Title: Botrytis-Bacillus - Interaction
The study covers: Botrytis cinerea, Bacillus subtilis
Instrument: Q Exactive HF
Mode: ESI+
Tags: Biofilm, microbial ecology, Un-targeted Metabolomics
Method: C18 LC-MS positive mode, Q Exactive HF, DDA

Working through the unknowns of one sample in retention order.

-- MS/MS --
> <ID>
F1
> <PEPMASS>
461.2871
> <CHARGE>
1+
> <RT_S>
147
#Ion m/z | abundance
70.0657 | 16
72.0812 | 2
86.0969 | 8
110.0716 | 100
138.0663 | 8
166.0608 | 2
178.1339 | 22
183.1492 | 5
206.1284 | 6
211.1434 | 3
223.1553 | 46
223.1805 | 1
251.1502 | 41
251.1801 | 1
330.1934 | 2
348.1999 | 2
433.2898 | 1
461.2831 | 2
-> By mass alone: 138.0663 C6H8N3O+, 110.0716 C5H8N3+, 86.0969 C5H12N+, 70.0657 C4H8N+. Commonly read as 110.0716 (histidine immonium), 70.0657 (proline immonium), though other structures fit. Ranked ion formulas (unconfirmed): C23H37N6O4+ (score 0.09, explains 87%). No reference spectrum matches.

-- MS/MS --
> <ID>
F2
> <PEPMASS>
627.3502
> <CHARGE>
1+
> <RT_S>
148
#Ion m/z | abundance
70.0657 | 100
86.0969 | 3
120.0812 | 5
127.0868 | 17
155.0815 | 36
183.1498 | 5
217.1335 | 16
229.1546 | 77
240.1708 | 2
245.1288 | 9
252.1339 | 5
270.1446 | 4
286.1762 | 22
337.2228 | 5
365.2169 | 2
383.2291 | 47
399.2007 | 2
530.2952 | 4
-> Fragment formulas: 383.2291 C18H31N4O5+, 229.1546 C11H21N2O3+, 70.0657 C4H8N+. Tentatively Isoleucine, L-prolyl-phenylalanyl-prolylglycyl-prolyl-, CCC(C)C(NC(=O)C1CCCN1C(=O)CNC(=O)C1CCCN1C(=O)C(Cc1ccccc1)NC(=O)C1CCCN1)C(=O)O or a related isomer (C32H46N6O7, [M+H]+). Likely class: Polypeptides.
Candidates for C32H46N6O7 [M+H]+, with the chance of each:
Isoleucine, L-prolyl-phenylalanyl-prolylglycyl-prolyl-, CCC(C)C(NC(=O)C1CCCN1C(=O)CNC(=O)C1CCCN1C(=O)C(Cc1ccccc1)NC(=O)C1CCCN1)C(=O)O, p=55%
other, p=45%

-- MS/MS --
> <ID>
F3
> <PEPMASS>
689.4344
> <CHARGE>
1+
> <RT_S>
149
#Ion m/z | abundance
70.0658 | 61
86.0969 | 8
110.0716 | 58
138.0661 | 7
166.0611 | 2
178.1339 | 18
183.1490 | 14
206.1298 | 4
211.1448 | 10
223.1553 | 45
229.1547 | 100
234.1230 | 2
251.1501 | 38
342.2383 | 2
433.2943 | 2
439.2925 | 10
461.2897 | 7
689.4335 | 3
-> Main product ions: 229.1547 C11H21N2O3+, 223.1553 C11H19N4O+, 110.0716 C5H8N3+, 70.0658 C4H8N+. Tentatively CC(C)CC(NC(=O)C1CCCN1C(=O)C(CC(C)C)NC(=O)C1CCCN1C(=O)C(CC(C)C)NC(=O)C(N)Cc1cnc[nH]1)C(=O)O or a related isomer (C34H56N8O7, [M+H]+).
Candidates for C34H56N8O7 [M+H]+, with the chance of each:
CC(C)CC(NC(=O)C1CCCN1C(=O)C(CC(C)C)NC(=O)C1CCCN1C(=O)C(CC(C)C)NC(=O)C(N)Cc1cnc[nH]1)C(=O)O, p=31%
CC(C)CC(N)C(=O)NC(Cc1cnc[nH]1)C(=O)NC(CC(C)C)C(=O)N1CCCC1C(=O)NC(CC(C)C)C(=O)N1CCCC1C(=O)O, p=4%
other, p=65%

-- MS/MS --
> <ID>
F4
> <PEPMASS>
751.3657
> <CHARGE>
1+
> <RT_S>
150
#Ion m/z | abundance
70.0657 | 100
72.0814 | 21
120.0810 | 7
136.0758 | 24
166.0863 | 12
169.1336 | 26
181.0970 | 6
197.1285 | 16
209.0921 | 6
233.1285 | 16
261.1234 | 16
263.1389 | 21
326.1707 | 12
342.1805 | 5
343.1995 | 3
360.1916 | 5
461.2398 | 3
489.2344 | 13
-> Assigned ions: 263.1389 C14H19N2O3+, 261.1234 C14H17N2O3+, 169.1336 C9H17N2O+, 136.0758 C8H10NO+, 72.0814 C4H10N+, 70.0657 C4H8N+. Tentatively CC(C)C(NC(=O)C1CCCN1C(=O)C(N)Cc1ccc(O)cc1)C(=O)NC(CCC(=O)O)C(=O)N1CCCC1C(=O)NC(Cc1ccccc1)C(=O)O or a related isomer (C38H50N6O10, [M+H]+). Likely class: Carboxylic acids and derivatives.
Candidates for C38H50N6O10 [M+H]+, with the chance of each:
CC(C)C(NC(=O)C1CCCN1C(=O)C(N)Cc1ccc(O)cc1)C(=O)NC(CCC(=O)O)C(=O)N1CCCC1C(=O)NC(Cc1ccccc1)C(=O)O, p=63%
other, p=37%

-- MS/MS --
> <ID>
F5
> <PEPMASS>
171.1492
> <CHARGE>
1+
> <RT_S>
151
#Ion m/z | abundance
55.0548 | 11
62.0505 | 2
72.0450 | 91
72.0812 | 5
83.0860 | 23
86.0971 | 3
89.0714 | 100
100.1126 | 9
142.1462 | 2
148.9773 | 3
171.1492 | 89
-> Main product ions: 89.0714 C3H9N2O+, 72.0450 C3H6NO+. Ion C9H19N2O+, likely [M+H]+ of C9H18N2O; structure open.
Candidates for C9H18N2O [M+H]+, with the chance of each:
3-Cyclohexyl-1,1-dimethylurea, CN(C)C(=O)NC1CCCCC1, p=28%
other, p=72%

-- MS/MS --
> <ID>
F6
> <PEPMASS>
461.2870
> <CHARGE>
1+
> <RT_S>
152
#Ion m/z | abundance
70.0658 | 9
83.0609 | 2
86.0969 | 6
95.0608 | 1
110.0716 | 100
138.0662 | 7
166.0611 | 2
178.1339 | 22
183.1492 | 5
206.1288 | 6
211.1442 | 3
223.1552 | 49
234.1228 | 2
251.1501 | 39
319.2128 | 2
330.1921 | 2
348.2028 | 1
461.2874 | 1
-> By mass alone: 138.0662 C6H8N3O+, 110.0716 C5H8N3+, 86.0969 C5H12N+. Commonly read as 110.0716 (histidine immonium), though other structures fit. Ranked ion formulas (unconfirmed): C23H37N6O4+ (score 0.15, explains 92%). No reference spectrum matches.

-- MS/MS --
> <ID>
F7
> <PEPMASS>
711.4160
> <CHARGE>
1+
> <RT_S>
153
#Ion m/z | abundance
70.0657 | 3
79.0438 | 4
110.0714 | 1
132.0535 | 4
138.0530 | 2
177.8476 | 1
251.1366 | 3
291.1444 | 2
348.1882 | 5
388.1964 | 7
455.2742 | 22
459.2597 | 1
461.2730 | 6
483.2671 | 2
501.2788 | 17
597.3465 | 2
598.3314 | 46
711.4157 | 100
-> Fragment formulas: 598.3314 C28H45N7NaO6+, 388.1964 C17H27N5NaO4+, 348.1882 C13H26N5O6+. Ion C34H56N8NaO7+, likely [M+Na]+ of C34H56N8O7; structure open.
Candidates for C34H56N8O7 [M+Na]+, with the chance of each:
CC(C)CC(NC(=O)C1CCCN1C(=O)C(CC(C)C)NC(=O)C1CCCN1C(=O)C(CC(C)C)NC(=O)C(N)Cc1cnc[nH]1)C(=O)O, p=27%
other, p=73%

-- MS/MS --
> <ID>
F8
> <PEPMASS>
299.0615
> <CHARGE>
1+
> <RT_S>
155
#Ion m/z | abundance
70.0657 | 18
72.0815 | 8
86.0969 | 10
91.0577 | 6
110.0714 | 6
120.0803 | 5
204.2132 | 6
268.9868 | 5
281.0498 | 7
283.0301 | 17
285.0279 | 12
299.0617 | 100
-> Tentative composition C12H16N2O3PS+. A better scan would help confirm this.
